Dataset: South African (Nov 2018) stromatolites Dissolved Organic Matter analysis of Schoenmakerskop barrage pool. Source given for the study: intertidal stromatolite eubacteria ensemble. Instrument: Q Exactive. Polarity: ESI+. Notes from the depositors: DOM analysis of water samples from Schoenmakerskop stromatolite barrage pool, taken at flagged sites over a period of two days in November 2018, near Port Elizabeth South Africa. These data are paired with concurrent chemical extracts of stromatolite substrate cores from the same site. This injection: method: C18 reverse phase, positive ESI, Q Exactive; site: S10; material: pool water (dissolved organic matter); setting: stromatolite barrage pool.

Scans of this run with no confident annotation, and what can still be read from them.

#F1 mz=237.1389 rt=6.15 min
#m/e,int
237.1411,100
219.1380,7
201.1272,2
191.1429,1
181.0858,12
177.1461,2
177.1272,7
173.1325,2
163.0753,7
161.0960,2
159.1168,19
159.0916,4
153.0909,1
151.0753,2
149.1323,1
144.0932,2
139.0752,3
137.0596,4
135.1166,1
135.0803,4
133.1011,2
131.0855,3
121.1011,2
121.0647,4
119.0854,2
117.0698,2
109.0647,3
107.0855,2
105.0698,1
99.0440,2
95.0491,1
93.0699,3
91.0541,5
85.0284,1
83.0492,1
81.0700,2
Precursor loses C6H6 to 159.0916. Small ions: 159.1168 C12H15+, 159.0916 C10H11N2+, 91.0541 C7H7+. Often a marker: 159.0916 (tryptophan immonium), 91.0541 (benzyl or tropylium); isomers are possible.

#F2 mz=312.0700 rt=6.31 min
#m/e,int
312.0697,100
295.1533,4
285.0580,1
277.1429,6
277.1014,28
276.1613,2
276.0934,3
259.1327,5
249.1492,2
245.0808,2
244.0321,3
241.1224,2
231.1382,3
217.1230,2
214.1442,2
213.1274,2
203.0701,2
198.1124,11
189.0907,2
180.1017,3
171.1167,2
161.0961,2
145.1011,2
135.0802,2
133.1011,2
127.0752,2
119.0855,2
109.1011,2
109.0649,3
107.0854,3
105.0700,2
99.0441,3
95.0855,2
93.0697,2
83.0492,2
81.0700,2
Likely formula C17H11ClFN3 ([M+H]+, ion C17H12ClFN3+).
Candidates for C17H11ClFN3 [M+H]+, with the chance of each: Fc1ccccc1C1=NCc2nccn2-c2ccc(Cl)cc21 (0.33); Fc1ccccc1C1=NCc2cncn2-c2ccc(Cl)cc21 (0.08); Fc1ccc2c(c1)C(c1ccccc1Cl)=NCc1nccn1-2 (0.04); something else (0.55)

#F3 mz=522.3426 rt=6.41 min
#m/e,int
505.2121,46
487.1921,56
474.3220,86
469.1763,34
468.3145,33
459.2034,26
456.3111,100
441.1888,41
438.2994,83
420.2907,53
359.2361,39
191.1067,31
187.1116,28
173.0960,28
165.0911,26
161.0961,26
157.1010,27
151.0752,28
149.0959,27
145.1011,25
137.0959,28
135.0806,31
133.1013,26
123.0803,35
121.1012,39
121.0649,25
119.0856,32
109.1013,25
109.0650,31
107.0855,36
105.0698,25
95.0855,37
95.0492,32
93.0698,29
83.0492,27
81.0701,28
Fragments: 474.3220 C28H44NO5+, 456.3111 C28H42NO4+, 438.2994 C28H40NO3+, 420.2907 C28H38NO2+, 359.2361 C26H31O+, 95.0855 C7H11+. Likely formula C29H47NO7 ([M+H]+, ion C29H48NO7+).

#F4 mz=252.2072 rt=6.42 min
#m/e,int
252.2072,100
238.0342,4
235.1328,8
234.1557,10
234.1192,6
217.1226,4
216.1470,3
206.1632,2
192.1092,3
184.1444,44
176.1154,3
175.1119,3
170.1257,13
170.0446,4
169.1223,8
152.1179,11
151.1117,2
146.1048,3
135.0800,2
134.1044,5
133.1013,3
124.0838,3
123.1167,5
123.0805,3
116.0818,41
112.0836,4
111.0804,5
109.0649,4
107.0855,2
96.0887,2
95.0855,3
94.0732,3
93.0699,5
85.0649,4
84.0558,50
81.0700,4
Formula candidates: C14H26N3O+, score 0.35. Precursor loses C5H8 to 184.1444. Small ions: 152.1179 C8H14N3+, 116.0818 C4H10N3O+, 84.0558 C3H6N3+.

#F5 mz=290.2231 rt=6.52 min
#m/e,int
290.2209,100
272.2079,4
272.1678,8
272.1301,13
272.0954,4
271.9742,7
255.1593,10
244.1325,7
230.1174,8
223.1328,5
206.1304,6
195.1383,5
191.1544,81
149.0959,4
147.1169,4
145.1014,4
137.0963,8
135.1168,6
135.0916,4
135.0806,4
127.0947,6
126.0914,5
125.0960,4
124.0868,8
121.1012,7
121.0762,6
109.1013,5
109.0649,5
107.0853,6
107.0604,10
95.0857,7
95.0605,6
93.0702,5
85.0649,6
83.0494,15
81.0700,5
Formula candidates: C17H28N3O+, score 0.21. Small ions: 137.0963 C9H13O+, 107.0604 C6H7N2+, 83.0494 C5H7O+.

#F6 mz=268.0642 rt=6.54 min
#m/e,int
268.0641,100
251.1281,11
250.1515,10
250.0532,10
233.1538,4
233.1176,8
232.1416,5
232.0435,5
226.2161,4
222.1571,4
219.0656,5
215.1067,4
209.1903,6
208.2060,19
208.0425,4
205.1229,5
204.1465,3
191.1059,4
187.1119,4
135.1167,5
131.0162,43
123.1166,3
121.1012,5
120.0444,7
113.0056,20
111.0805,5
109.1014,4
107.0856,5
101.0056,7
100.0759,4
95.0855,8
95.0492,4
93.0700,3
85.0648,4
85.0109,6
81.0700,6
Likely formula C12H13NO4S ([M+H]+, ion C12H14NO4S+).

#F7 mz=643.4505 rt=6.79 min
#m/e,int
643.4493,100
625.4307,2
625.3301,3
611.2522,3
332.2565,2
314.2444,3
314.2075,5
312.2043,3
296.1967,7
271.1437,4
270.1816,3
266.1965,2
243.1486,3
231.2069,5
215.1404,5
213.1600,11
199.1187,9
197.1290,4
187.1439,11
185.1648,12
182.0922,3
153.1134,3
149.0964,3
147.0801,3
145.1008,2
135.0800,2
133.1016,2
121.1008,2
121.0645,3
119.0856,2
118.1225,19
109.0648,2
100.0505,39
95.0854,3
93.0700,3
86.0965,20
Small ions: 118.1225 C6H16NO+, 100.0505 C3H6N3O+, 86.0965 C5H12N+. Often a marker: 86.0965 (leucine or isoleucine immonium); isomers are possible.

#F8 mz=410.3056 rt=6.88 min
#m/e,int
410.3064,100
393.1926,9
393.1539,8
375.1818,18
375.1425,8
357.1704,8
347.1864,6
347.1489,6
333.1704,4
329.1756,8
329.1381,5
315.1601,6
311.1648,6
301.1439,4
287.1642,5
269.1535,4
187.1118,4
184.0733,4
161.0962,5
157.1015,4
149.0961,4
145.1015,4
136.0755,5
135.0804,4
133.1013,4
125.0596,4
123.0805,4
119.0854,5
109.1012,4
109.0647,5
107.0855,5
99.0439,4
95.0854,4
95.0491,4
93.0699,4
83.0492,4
Fragment formulas: 161.0962 C11H13O+, 136.0755 C8H10NO+, 119.0854 C9H11+, 109.0647 C7H9O+. Ion formula probably C27H40NO2+.
